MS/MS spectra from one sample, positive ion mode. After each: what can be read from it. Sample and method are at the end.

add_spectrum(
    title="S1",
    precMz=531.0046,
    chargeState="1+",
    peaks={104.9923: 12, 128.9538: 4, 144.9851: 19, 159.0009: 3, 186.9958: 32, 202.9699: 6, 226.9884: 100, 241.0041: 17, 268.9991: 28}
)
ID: Reads as inorganic or metal-containing ion. A better scan would help confirm this. RT = 166 s

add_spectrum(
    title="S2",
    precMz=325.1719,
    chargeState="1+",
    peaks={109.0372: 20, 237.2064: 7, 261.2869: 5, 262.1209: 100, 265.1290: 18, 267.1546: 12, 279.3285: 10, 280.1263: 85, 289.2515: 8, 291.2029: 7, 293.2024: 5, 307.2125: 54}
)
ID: Ion formula C20H22FN2O+; adduct and structure open. A better scan would help confirm this. RT = 188 s

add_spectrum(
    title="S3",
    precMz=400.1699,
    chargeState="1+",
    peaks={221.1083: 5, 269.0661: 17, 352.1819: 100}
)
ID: Ion formula C21H26N3O3S+; adduct and structure open. A better scan would help confirm this. RT = 174 s

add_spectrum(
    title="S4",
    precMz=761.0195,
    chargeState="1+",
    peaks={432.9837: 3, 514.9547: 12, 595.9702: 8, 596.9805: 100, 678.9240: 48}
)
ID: Reads as salt cluster ion (C18H27O18Na10+). A better scan would help confirm this. RT = 162 s

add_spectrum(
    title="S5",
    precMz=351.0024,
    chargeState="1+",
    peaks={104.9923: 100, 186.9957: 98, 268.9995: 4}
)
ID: Reads as salt cluster ion (C8H12O8Na5+). RT = 159 s

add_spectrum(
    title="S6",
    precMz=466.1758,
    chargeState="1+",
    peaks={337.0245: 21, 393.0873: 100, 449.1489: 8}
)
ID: Formula candidates: C28H24N3O4+ (68% of fragment height). Assuming C28H24N3O4+: fragments: 449.1489 C28H21N2O4+, 393.0873 C24H13N2O4+. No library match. RT = 181 s

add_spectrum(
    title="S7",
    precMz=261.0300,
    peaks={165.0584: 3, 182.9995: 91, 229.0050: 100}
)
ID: Reads as metal adduct ion. A better scan would help confirm this. RT = 154 s

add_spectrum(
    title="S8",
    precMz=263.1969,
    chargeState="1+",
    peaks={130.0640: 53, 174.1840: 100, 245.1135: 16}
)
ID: Ion formula C12H27N2O4+; adduct and structure open. A better scan would help confirm this. RT = 182 s

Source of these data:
MS platform: LTQ Velos ETD
This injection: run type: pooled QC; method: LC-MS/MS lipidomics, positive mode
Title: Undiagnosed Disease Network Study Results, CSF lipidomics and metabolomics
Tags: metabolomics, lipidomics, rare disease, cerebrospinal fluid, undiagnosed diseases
